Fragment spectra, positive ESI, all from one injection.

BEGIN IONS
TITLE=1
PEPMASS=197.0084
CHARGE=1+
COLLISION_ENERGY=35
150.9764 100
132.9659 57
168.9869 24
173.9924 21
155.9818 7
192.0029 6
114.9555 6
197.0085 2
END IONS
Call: Reads as inorganic or metal-containing ion. Retention 12.8 min.

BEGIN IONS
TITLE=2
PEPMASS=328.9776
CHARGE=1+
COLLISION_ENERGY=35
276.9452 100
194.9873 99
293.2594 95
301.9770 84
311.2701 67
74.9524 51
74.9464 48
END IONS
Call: Reads as inorganic or metal-containing ion. Retention 12.8 min.

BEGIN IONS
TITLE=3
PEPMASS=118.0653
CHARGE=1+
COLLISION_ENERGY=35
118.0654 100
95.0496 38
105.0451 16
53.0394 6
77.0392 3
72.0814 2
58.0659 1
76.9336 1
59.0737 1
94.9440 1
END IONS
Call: Tentative composition C8H8N+. Retention 12.9 min.

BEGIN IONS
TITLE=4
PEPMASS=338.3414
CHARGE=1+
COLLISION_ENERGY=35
338.3413 100 C22H44NO+ precursor
83.0861 33 C6H11+
69.0706 32 C5H9+
321.3149 26
97.1016 25 C7H13+
57.0707 21 C4H9+
81.0705 20 C6H9+
95.0859 20 C7H11+
71.0862 17 C5H11+
303.3042 16
135.1167 15 C10H15+
87.0446 12
218.1044 12
55.0550 12 C4H7+
111.1171 12 C8H15+
100.0760 12 C5H10NO+
109.1016 11 C8H13+
121.1013 10 C9H13+
111.0807 9 C7H11O+
149.1327 9 C11H17+
67.0550 9 C5H7+
114.0916 9 C6H12NO+
END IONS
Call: Likely the lipid FA 22:1 amide (C22H43NO, [M+H]+). Retention 12.9 min.

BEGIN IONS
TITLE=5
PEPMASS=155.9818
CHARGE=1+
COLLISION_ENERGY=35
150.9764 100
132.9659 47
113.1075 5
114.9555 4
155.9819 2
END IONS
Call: Reads as inorganic or metal-containing ion. Retention 12.9 min.

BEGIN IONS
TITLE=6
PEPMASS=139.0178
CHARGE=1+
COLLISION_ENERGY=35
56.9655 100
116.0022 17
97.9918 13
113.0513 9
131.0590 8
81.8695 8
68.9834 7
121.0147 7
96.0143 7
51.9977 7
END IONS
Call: Likely calcium adduct ion: CaC4H7N2O+. This scan alone may not settle the call. Retention 12.9 min.

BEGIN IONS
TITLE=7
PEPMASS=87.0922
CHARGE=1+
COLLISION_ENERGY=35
70.0658 100 C4H8N+ loss of NH3
87.0922 22 C4H11N2+ precursor
58.0659 3
53.0394 3
END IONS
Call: Likely formula C4H10N2 ([M+H]+, ion C4H11N2+). Retention 12.9 min.
Possible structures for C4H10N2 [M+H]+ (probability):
- 2-methylprop-1-ene-1,1-diamine, CC(C)=C(N)N (11%)
- 1-imino-2-methylpropan-2-amine, CC(C)(N)C=N (4%)
- but-3-ene-1,1-diamine, C=CCC(N)N (4%)
- 2-(methylideneamino)propan-2-amine, C=NC(C)(C)N (4%)
- pyrrolidin-3-amine, NC1CCNC1 (3%)
- none of these (74%)

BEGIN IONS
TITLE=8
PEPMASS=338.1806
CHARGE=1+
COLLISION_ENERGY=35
69.0706 100 C5H9+
83.0862 89 C6H11+
97.1016 66 C7H13+
321.3156 61
87.0446 60 C4H7O2+
57.0707 56 C4H9+
71.0862 54 C5H11+
95.0861 51 C7H11+
303.3043 47
81.0705 47 C6H9+
109.1015 35 C8H13+
217.8880 35
135.1168 35 C10H15+
55.0550 32 C4H7+
111.1172 31 C8H15+
100.0762 30
85.1017 30 C6H13+
97.0653 27 C6H9O+
114.0916 25
121.1013 23 C9H13+
288.9390 22
107.0859 22 C8H11+
END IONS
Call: Tentative composition C14H28NO8+. This spectrum alone may not be enough to confirm it. Retention 12.9 min.

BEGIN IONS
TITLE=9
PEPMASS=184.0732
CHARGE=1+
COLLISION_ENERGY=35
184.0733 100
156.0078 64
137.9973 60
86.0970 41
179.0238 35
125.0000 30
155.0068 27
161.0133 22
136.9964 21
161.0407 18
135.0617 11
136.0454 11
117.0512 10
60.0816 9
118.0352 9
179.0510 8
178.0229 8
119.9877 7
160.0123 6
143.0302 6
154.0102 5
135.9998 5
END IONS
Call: Ion formula C5H15NO4P+; adduct and structure open. This scan alone may not settle the call. Much of the strong signal is not assigned to this ion. The spectrum may be mixed. Retention 12.9 min.

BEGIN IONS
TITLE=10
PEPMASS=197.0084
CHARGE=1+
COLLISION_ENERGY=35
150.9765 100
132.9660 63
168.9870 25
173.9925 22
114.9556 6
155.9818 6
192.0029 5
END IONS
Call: Reads as inorganic or metal-containing ion. Retention 12.9 min.

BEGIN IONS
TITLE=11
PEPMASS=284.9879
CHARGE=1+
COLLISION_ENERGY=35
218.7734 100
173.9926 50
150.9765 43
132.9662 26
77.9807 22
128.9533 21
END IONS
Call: Reads as inorganic or metal-containing ion. Retention 13.0 min.

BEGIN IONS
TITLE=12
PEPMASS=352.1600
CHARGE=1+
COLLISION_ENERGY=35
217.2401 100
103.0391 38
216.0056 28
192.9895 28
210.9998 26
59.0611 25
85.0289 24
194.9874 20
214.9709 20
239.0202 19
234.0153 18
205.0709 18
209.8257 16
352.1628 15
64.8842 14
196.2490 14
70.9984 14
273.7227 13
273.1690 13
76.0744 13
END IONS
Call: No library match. Formula: undetermined. By mass alone: 103.0391 C4H7O3+, 85.0289 C4H5O2+, 59.0611 C2H7N2+. Retention 13.0 min.

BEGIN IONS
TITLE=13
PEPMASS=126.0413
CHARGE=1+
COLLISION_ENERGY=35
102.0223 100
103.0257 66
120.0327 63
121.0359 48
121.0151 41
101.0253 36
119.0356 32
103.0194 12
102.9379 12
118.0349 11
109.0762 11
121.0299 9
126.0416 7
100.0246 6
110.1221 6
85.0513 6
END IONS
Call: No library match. Formula: undetermined. Retention 13.0 min.

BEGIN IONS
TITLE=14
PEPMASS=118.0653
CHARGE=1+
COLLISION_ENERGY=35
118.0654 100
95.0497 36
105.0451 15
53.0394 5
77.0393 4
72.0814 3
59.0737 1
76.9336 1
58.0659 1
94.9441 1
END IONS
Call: Tentative composition C8H8N+. Retention 13.0 min.

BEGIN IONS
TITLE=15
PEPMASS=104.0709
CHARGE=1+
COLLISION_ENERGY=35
58.0659 100 C3H8N+ loss of CH2O2
104.0711 61 C4H10NO2+ precursor
86.0607 48 C4H8NO+ loss of H2O
62.9297 10
57.0343 9 C3H5O+ loss of CH5NO
60.0815 6 C3H10N+ loss of CO2
77.9221 5
72.0450 4
53.0448 3
END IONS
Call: [M+H]+ of C4H9NO2; a weak lead is 3-aminoisobutanoic acid, CC(CN)C(=O)O or something close to it. Retention 13.0 min.
Possible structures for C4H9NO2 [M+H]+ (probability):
- 3-aminoisobutanoic acid, CC(CN)C(=O)O (35%)
- none of these (65%)

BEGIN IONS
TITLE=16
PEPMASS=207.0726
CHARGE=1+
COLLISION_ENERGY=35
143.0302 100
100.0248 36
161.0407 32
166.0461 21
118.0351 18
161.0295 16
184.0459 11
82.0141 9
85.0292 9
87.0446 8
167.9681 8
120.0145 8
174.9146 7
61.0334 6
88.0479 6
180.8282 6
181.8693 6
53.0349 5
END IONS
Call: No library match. Formula: undetermined. Retention 13.1 min.

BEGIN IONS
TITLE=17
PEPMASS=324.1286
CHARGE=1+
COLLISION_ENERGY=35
85.0291 100 C4H5O2+
103.0394 75 C4H7O3+
274.9597 23
205.0710 18 C8H13O6+
251.9805 11
266.9572 8
68.9171 5
208.9675 5
72.9980 4
104.1416 4
74.9499 4
161.2048 3
161.0919 3
68.9747 3
END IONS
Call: Tentative composition C12H22NO9+. Retention 13.1 min.

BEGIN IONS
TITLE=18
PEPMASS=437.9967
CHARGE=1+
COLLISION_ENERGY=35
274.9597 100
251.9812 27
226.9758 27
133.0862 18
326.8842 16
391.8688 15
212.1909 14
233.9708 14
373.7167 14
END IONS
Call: Reads as inorganic or metal-containing ion. Retention 13.1 min.

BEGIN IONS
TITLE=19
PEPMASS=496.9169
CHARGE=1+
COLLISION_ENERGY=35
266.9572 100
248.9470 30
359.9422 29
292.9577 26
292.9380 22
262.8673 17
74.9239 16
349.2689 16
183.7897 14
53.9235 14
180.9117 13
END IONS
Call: Reads as inorganic or metal-containing ion. Retention 13.1 min.

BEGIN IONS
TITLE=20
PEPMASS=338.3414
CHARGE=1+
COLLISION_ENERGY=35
338.3417 100 C22H44NO+ precursor
83.0862 30 C6H11+
69.0706 26 C5H9+
97.1016 24 C7H13+
321.3151 22
303.3046 18 C22H39+ loss of H2O + NH3
57.0707 17 C4H9+
216.2274 17
95.0860 16 C7H11+
81.0705 14 C6H9+
71.0863 13 C5H11+
111.1172 12 C8H15+
121.1012 10 C9H13+
55.0551 9 C4H7+
135.1169 9 C10H15+
109.1016 9 C8H13+
288.9392 8
87.0444 7
97.0652 7 C6H9O+
266.9574 7
114.0916 7 C6H12NO+
100.0762 7 C5H10NO+
END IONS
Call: Likely formula C22H43NO ([M+H]+, ion C22H44NO+). Retention 13.1 min.

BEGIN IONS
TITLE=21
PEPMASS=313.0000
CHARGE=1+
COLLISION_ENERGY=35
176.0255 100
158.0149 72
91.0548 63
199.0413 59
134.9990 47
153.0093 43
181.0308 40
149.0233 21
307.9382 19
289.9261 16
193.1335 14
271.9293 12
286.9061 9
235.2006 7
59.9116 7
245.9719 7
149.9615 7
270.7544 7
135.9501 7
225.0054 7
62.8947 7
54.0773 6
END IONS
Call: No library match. Formula: undetermined. By mass alone: 149.0233 C8H5O3+, 91.0548 C7H7+. Often a marker: 149.0233 (phthalate), 91.0548 (benzyl or tropylium); isomers are possible. Retention 13.2 min.

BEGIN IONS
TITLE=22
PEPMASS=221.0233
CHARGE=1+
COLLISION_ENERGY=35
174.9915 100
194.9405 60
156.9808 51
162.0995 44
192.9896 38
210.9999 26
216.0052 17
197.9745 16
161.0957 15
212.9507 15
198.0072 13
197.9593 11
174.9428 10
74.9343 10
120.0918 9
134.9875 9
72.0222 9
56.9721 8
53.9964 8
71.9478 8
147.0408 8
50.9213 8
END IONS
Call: Reads as inorganic or metal-containing ion. Retention 13.2 min.

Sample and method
Instrument: Q Exactive
Study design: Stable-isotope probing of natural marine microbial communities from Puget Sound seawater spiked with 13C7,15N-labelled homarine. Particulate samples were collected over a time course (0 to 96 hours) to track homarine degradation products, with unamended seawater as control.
Run details: material: standard mix of compounds in water; run type: standard; method: HILIC positive mode DDA; sample source: Standards; chromatography: HILIC; SeQuant ZIC- pHILIC (150 x 2.1mm,5um)
Project: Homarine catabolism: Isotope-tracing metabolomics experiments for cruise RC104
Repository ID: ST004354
